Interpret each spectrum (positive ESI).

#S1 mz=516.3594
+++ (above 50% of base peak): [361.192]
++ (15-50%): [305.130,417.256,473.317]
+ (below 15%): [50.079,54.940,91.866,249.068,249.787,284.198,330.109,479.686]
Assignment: Formula candidates: C31H51NO3P+ 0.10. tR 9.1 min.

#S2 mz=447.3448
+++ (above 50% of base peak): [447.344 [C26H48NaO4+ (precursor)]]
++ (15-50%): [120.966,429.334 [C26H46NaO3+]]
+ (below 15%): [57.070 [C4H9+],67.055 [C5H7+],69.070 [C5H9+],71.086 [C5H11+],81.070 [C6H9+],83.085 [C6H11+],95.085 [C7H11+],97.101 [C7H13+],107.085 [C8H11+],116.053,121.101 [C9H13+],135.117 [C10H15+],141.128 [C9H17O+],191.106 [C12H15O2+],323.796,340.967,345.279 [C23H37O2+],367.317,394.439]
Assignment: Tentative composition C26H48NaO4+. Another ion of the same compound would help confirm this. Estimated probability 0.88. tR 8.1 min.

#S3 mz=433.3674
+++ (above 50% of base peak): [179.143 [C12H19O+],433.367 [C28H49O3+ (precursor)]]
++ (15-50%): [123.080 [C8H11O+]]
+ (below 15%): [66.970,119.846,377.303,416.445]
Assignment: Tentative composition C28H49O3+. Estimated probability 0.61. tR 9.8 min.

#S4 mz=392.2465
+++ (above 50% of base peak): [140.038 [C3H10NO3S+]]
+ (below 15%): [67.055 [C5H7+],69.070 [C5H9+],81.070 [C6H9+],83.086 [C6H11+],95.086 [C7H11+],109.101 [C8H13+],392.246 [C19H38NO5S+ (precursor)]]
Assignment: Tentative composition C19H38NO5S+. Estimated probability 0.59. tR 8.6 min.

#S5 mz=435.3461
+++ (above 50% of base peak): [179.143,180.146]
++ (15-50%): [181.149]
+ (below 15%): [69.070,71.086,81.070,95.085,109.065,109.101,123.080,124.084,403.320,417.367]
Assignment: The ion is C27H47O4+. A better scan would help confirm this. tR 8.7 min.

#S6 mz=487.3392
+++ (above 50% of base peak): [487.339 [C28H48NaO5+ (precursor)]]
+ (below 15%): [83.086 [C6H11+],92.022,147.042 [C7H8NaO2+],170.184,204.112,355.127,402.276,459.344 [C27H48NaO4+],481.564,485.743]
Assignment: Tentative composition C28H48NaO5+. Another ion of the same compound would help confirm this. Estimated probability 0.53. tR 8.6 min.

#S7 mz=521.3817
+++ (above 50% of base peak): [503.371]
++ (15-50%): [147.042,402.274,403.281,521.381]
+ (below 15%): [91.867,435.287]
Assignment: Precursor loses H2O to 503.371. Formula candidates: C29H54NaO6+ 0.56. If right, neutral C29H54O6, [M+Na]+. Assuming C29H54NaO6+: main product ions: 503.371 C29H52NaO5+, 403.281 C23H40NaO4+, 147.042 C7H8NaO2+. tR 8.1 min.

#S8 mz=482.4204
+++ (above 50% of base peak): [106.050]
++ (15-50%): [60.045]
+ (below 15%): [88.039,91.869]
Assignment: Formula candidates: C29H56NO4+ 0.85. Assuming C29H56NO4+: fragment formulas: 106.050 C3H8NO3+, 88.039 C3H6NO2+, 60.045 C2H6NO+. tR 9.5 min.

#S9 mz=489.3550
+++ (above 50% of base peak): [471.344 [C28H48NaO4+],489.355 [C28H50NaO5+ (precursor)]]
++ (15-50%): [413.304]
+ (below 15%): [279.193 [C15H28NaO3+],453.332]
Assignment: Tentative composition C28H50NaO5+. Estimated probability 0.83. tR 8.1 min.

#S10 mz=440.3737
+++ (above 50% of base peak): [387.325 [C26H43O2+],405.337 [C26H45O3+]]
++ (15-50%): [57.070 [C4H9+],71.086 [C5H11+],81.070 [C6H9+],83.086 [C6H11+],93.070 [C7H9+],95.086 [C7H11+],97.101 [C7H13+],121.065 [C8H9O+],123.081 [C8H11O+],135.081 [C9H11O+],279.268 [C19H35O+],303.268]
+ (below 15%): [67.054 [C5H7+],69.070 [C5H9+],85.101 [C6H13+],107.086 [C8H11+],123.117 [C9H15+],251.238 [C17H31O+],253.251,309.279 [C20H37O2+]]
Assignment: Tentative composition C26H50NO4+. Estimated probability 0.54. tR 8.9 min.

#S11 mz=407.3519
+++ (above 50% of base peak): [95.086 [C7H11+],98.984,155.010]
++ (15-50%): [57.070 [C4H9+],67.055 [C5H7+],69.070 [C5H9+],71.086 [C5H11+],79.054 [C6H7+],81.070 [C6H9+],83.086 [C6H11+],85.101 [C6H13+],93.070 [C7H9+],97.101 [C7H13+],109.101 [C8H13+],119.086 [C9H11+],123.080 [C8H11O+],305.284 [C21H37O+],389.342 [C26H45O2+]]
+ (below 15%): [91.054 [C7H7+],105.070 [C8H9+],123.117 [C9H15+],133.101 [C10H13+]]
Assignment: Tentative composition C26H47O3+. Estimated probability 0.80. tR 8.6 min.

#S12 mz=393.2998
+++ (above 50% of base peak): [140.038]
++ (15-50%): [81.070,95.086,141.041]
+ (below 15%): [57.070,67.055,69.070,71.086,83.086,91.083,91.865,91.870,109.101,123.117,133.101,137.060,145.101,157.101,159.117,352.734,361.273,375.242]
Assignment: Tentative composition C24H41O4+. Some main peaks are unassigned, so the spectrum may be mixed. tR 8.7 min.

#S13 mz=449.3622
+++ (above 50% of base peak): [449.361 [C28H49O4+ (precursor)]]
++ (15-50%): [171.138 [C10H19O2+],309.280,431.352 [C28H47O3+]]
+ (below 15%): [57.070 [C4H9+],67.055 [C5H7+],68.010,71.086 [C5H11+],81.070 [C6H9+],83.086 [C6H11+],95.085 [C7H11+],99.080 [C6H11O+],133.942,137.132 [C10H17+],177.128 [C12H17O+],223.960,347.294 [C23H39O2+]]
Assignment: Tentative composition C28H49O4+. Estimated probability 0.74. tR 8.5 min.

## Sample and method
Source given for the study: environmental samples
Instrument: Q Exactive
Method: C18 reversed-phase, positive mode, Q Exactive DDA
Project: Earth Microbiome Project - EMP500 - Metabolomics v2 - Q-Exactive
